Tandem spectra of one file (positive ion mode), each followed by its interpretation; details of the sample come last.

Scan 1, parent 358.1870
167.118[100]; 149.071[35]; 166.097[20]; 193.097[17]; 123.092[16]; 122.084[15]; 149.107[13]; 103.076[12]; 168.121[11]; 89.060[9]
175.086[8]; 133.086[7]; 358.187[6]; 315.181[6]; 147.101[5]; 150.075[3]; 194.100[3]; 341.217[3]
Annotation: Ion C18H24N5O3+, likely [M+H]+ of C18H23N5O3; structure open. Eluted at 157 s.
Assigned peaks: 358.187 = precursor; 315.181 = C17H23N4O2+ (loss of HNCO); 193.097 = C10H13N2O2+ (loss of C8H11N3O); 175.086 = C10H11N2O+ (loss of C8H13N3O2); 167.118 = C9H15N2O+ (loss of C9H9N3O2); 166.097 = C8H12N3O+ (loss of C10H12N2O2); 149.107 = C9H13N2+; 149.071 = C8H9N2O+; 147.101 = C7H15O3+; 123.092 = C7H11N2+; 103.076 = C5H11O2+

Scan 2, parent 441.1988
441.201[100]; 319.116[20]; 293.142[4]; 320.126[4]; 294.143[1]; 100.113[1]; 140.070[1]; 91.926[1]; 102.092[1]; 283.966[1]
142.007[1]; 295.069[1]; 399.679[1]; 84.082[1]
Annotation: Ion C23H26N6NaO2+, likely [M+Na]+ of C23H26N6O2; structure open. Likely class: Benzene and substituted derivatives. This ion alone may not settle the call. Eluted at 144 s.
Assigned peaks: 441.201 = precursor; 319.116 = C16H16N4NaO2+ (loss of C7H10N2); 293.142 = C17H17N4O+ (loss of C6H9N2NaO); 100.113 = C6H14N+

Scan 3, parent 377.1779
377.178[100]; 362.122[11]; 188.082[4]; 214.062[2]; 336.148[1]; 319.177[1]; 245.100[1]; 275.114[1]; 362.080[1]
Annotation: Ion formula C15H30NaO9+; adduct and structure open. This ion alone may not settle the call. Eluted at 145 s.

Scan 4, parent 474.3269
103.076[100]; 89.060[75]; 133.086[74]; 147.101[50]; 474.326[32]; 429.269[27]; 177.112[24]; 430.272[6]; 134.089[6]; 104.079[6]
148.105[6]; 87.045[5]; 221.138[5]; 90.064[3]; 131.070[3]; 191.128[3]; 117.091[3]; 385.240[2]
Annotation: Ion C21H48NO10+, likely [M+NH4]+ of C21H44O10; structure open. This scan alone may not settle the call. Eluted at 158 s.
Assigned peaks: 474.326 = precursor; 429.269 = C19H41O10+ (loss of C2H7N); 221.138 = C10H21O5+; 177.112 = C8H17O4+; 147.101 = C7H15O3+; 103.076 = C5H11O2+; 89.060 = C4H9O2+; 87.045 = C4H7O2+

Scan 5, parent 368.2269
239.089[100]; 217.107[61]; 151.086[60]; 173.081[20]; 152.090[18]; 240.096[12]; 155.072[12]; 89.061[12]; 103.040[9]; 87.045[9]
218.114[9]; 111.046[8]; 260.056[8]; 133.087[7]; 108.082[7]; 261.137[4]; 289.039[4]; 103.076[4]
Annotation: Tentative composition C16H34NO8+. This ion alone may not settle the call. Much of the strong signal is not assigned to this ion. Eluted at 147 s.

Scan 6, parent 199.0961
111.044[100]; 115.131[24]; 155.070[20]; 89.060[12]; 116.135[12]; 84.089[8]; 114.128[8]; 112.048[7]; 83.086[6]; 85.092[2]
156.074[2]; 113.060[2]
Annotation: Tentative composition C10H15O4+. Eluted at 160 s.
Assigned peaks: 111.044 = C6H7O2+ (loss of C4H8O2); 89.060 = C4H9O2+ (loss of C6H6O2); 83.086 = C6H11+ (loss of C4H4O4)

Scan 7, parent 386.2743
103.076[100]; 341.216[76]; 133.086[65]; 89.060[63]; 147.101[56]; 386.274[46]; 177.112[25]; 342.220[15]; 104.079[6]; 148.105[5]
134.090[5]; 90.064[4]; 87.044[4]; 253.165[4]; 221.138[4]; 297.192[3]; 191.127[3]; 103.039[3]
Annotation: Tentative composition C17H40NO8+. Eluted at 142 s.
Assigned peaks: 386.274 = precursor; 341.216 = C15H33O8+ (loss of C2H7N); 177.112 = C8H17O4+; 147.101 = C7H15O3+; 103.076 = C5H11O2+; 89.060 = C4H9O2+

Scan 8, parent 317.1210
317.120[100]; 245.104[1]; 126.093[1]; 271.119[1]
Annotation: Ion C12H22NaO8+, likely [M+Na]+ of C12H22O8; structure open. This scan alone may not settle the call. Eluted at 146 s.
Candidates for C12H22O8 [M+Na]+, with the chance of each: O=C(O)CCOCCOCCOCCOCCC(=O)O, p=0.30; C=CC(=O)OCC(O)COCC(O)COCC(O)CO, p=0.05; something else, p=0.65
Assigned peaks: 317.120 = precursor; 271.119 = C11H20NaO6+ (loss of CH2O2); 245.104 = C11H17O6+ (loss of CH5NaO2)

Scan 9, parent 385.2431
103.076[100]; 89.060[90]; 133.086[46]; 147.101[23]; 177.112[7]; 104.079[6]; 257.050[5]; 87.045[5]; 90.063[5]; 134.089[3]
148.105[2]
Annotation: [M+H]+ of C17H36O9; best candidate, uncertain: COCCOCCOCCOCCOCCOCCOCCOCCO. Likely class: Organooxygen compounds. Eluted at 150 s.
Candidates for C17H36O9 [M+H]+, with the chance of each: COCCOCCOCCOCCOCCOCCOCCOCCO, p=0.53; something else, p=0.47
Assigned peaks: 177.112 = C8H17O4+; 147.101 = C7H15O3+; 103.076 = C5H11O2+; 89.060 = C4H9O2+; 87.045 = C4H7O2+

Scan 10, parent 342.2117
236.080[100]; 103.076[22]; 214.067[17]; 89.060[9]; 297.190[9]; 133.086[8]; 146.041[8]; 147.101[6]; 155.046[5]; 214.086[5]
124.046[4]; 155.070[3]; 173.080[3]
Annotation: Tentative composition C14H32NO8+. This scan alone may not settle the call. Much of the strong signal is not assigned to this ion. Eluted at 157 s.

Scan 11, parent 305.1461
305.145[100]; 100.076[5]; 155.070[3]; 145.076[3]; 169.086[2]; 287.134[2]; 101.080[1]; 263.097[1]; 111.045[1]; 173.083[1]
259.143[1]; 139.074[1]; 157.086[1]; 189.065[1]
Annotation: Ion C14H22N2NaO4+, likely [M+Na]+ of C14H22N2O4; structure open. Likely class: Benzene and substituted derivatives. This ion alone may not settle the call. Eluted at 143 s.
Assigned peaks: 305.145 = precursor; 259.143 = C13H20N2NaO2+ (loss of CH2O2); 189.065 = C8H10N2NaO2+ (loss of C6H12O2); 111.045 = C6H7O2+ (loss of C8H15N2NaO2); 100.076 = C5H10NO+

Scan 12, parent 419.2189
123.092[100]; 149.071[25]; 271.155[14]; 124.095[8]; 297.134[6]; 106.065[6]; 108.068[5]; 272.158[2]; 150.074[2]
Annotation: Tentatively Cc1ccc(NC(=O)NC(C)c2ccccn2)cc1NC(=O)NC(C)c1ccccn1 or a related isomer (C23H26N6O2, [M+H]+). Likely class: Benzene and substituted derivatives. Eluted at 154 s.
Assigned peaks: 297.134 = C16H17N4O2+ (loss of C7H10N2); 271.155 = C15H19N4O+ (loss of C8H8N2O); 149.071 = C8H9N2O+; 123.092 = C7H11N2+; 106.065 = C7H8N+

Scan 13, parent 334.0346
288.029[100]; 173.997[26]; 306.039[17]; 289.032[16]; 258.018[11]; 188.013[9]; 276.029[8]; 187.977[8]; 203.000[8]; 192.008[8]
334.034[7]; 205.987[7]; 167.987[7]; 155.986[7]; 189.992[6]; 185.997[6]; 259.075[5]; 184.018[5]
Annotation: Probably not a sample metabolite as such: iron adduct ion, FeC11H18O8+. Eluted at 150 s.

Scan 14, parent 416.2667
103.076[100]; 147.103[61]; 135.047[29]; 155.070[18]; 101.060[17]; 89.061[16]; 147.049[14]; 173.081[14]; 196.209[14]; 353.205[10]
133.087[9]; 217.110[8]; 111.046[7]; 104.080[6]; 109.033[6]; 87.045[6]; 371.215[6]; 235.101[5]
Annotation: Tentative composition C18H40NO9+. The selected precursor is its M+2 isotope peak. Eluted at 161 s.

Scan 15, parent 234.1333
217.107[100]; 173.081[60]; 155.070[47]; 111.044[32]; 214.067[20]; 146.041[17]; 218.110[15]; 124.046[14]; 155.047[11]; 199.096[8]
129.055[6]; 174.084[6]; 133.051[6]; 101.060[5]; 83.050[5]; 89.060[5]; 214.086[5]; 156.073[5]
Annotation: [M+NH4]+ of C10H16O5; best candidate, uncertain: Lactone G (AA-DEG), O=C1CCCCC(=O)OCCOCCO1. Eluted at 152 s.
Candidates for C10H16O5 [M+NH4]+, with the chance of each: Lactone G (AA-DEG), O=C1CCCCC(=O)OCCOCCO1, p=0.58; something else, p=0.42
Assigned peaks: 217.107 = C10H17O5+ (loss of NH3); 199.096 = C10H15O4+ (loss of H2O + NH3); 133.051 = C5H9O4+ (loss of C5H11NO); 129.055 = C6H9O3+ (loss of C4H11NO2); 111.044 = C6H7O2+ (loss of C4H13NO3); 101.060 = C5H9O2+ (loss of C5H11NO3); 89.060 = C4H9O2+ (loss of C6H11NO3); 83.050 = C5H7O+ (loss of C5H13NO4)

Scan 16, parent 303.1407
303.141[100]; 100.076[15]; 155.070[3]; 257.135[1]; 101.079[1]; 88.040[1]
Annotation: Ion formula C12H24NaO7+; adduct and structure open. This ion alone may not settle the call. Eluted at 145 s.

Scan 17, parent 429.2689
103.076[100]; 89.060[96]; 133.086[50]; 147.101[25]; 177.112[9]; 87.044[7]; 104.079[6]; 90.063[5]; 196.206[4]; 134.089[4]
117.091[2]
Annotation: Likely nonaethylene glycol monomethyl ether, COCCOCCOCCOCCOCCOCCOCCOCCOCCO (C19H40O10, [M+H]+). Likely class: Organooxygen compounds. Eluted at 157 s.
Candidates for C19H40O10 [M+H]+, with the chance of each: nonaethylene glycol monomethyl ether, COCCOCCOCCOCCOCCOCCOCCOCCOCCO, p=0.76; something else, p=0.24
Assigned peaks: 177.112 = C8H17O4+; 147.101 = C7H15O3+ (*CCOCCOCCOC); 103.076 = C5H11O2+ (*CCOCCOC); 89.060 = C4H9O2+; 87.044 = C4H7O2+

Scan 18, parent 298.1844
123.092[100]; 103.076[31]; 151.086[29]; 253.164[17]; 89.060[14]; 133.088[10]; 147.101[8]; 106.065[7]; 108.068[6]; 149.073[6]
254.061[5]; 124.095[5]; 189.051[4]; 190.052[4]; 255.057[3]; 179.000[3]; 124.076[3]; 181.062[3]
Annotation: Tentative composition C12H28NO7+. This scan alone may not settle the call. Much of the strong signal is not assigned to this ion. Eluted at 148 s.

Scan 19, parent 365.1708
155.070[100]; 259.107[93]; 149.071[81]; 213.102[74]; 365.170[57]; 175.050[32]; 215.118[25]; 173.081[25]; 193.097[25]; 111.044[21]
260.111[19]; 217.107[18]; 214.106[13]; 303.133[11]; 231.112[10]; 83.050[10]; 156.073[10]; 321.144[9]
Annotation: Ion C18H25N2O6+, likely [M+H]+ of C18H24N2O6; structure open. Eluted at 162 s.
Assigned peaks: 365.170 = precursor; 321.144 = C16H21N2O5+ (loss of C2H4O); 303.133 = C16H19N2O4+ (loss of C2H6O2); 259.107 = C14H15N2O3+ (loss of C4H10O3); 231.112 = C13H15N2O2+ (loss of C5H10O4); 217.107 = C10H17O5+ (loss of C8H8N2O); 215.118 = C13H15N2O+ (loss of C5H10O5); 213.102 = C13H13N2O+ (loss of C5H12O5); 193.097 = C10H13N2O2+ (loss of C8H12O4); 175.050 = C9H7N2O2+ (loss of C9H18O4); 149.071 = C8H9N2O+; 111.044 = C6H7O2+; 83.050 = C5H7O+

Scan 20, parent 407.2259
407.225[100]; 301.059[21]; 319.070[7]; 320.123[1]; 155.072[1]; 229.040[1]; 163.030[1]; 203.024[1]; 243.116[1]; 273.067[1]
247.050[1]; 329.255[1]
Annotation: Ion formula C17H36NaO9+; adduct and structure open. This ion alone may not settle the call. Eluted at 162 s.

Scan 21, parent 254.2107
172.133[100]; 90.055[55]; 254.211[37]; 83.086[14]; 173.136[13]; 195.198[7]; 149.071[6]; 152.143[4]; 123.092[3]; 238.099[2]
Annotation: Tentative composition C15H28NO2+. Eluted at 150 s.
Assigned peaks: 254.211 = precursor; 172.133 = C9H18NO2+ (loss of C6H10); 152.143 = C10H18N+ (loss of C5H10O2); 90.055 = C3H8NO2+ (loss of C12H20); 83.086 = C6H11+ (loss of C9H17NO2)

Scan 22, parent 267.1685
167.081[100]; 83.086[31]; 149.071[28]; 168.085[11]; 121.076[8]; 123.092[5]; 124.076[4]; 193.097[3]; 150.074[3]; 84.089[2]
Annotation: Tentative composition C14H23N2O3+. Eluted at 154 s.
Assigned peaks: 167.081 = C8H11N2O2+ (loss of C6H12O); 149.071 = C8H9N2O+ (loss of C6H14O2); 123.092 = C7H11N2+ (loss of C7H12O3); 121.076 = C7H9N2+ (loss of C7H14O3); 83.086 = C6H11+ (loss of C8H12N2O3)

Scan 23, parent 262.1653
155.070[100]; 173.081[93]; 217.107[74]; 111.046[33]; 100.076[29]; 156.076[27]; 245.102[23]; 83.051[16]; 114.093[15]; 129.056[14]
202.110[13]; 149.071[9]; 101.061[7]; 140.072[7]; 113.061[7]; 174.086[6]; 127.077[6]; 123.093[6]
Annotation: Ion C12H24NO5+, likely [M+H]+ of C12H23NO5; structure open. Eluted at 159 s.
Assigned peaks: 217.107 = C10H17O5+ (loss of C2H7N); 202.110 = C9H16NO4+ (loss of C3H8O); 140.072 = C7H10NO2+ (loss of C5H14O3); 129.056 = C6H9O3+ (loss of C6H15NO2); 127.077 = C7H11O2+ (loss of C5H13NO3); 114.093 = C6H12NO+ (loss of C6H12O4); 113.061 = C6H9O2+ (loss of C6H15NO3); 111.046 = C6H7O2+ (loss of C6H17NO3); 101.061 = C5H9O2+ (loss of C7H15NO3); 100.076 = C5H10NO+ (loss of C7H14O4); 83.051 = C5H7O+ (loss of C7H17NO4)

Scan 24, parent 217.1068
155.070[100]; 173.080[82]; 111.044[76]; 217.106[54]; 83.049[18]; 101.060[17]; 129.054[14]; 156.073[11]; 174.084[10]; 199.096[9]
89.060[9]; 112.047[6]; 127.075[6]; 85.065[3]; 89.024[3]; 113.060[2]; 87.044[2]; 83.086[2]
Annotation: [M+H]+ of C10H16O5; best candidate, uncertain: Lactone G (AA-DEG), O=C1CCCCC(=O)OCCOCCO1. Eluted at 147 s.
Candidates for C10H16O5 [M+H]+, with the chance of each: Lactone G (AA-DEG), O=C1CCCCC(=O)OCCOCCO1, p=0.63; something else, p=0.37
Assigned peaks: 217.106 = precursor; 199.096 = C10H15O4+ (loss of H2O); 129.054 = C6H9O3+ (loss of C4H8O2); 127.075 = C7H11O2+ (loss of C3H6O3); 111.044 = C6H7O2+ (loss of C4H10O3); 101.060 = C5H9O2+ (loss of C5H8O3); 89.060 = C4H9O2+ (loss of C6H8O3); 83.049 = C5H7O+ (loss of C5H10O4)

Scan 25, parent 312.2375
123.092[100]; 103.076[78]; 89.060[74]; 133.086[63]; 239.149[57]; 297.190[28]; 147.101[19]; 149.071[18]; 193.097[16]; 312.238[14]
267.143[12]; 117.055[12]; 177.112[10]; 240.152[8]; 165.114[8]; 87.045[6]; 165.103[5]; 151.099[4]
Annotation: Tentative composition C14H34NO6+. The call may need more than this one scan. Eluted at 145 s.
Assigned peaks: 312.238 = precursor; 239.149 = C10H23O6+ (loss of C4H11N); 165.114 = C7H17O4+ (loss of C7H17NO2); 151.099 = C6H15O4+ (loss of C8H19NO2); 147.101 = C7H15O3+ (loss of C7H19NO3); 117.055 = C5H9O3+ (loss of C9H25NO3); 103.076 = C5H11O2+; 89.060 = C4H9O2+; 87.045 = C4H7O2+

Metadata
Sample origin: Homo sapiens
Instrument: Q Exactive
Preparation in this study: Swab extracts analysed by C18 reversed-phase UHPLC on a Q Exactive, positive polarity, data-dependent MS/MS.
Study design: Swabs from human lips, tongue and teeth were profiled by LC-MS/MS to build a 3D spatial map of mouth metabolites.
Material: mouth swab
Method: C18 RP-UHPLC, Q Exactive, positive mode
Data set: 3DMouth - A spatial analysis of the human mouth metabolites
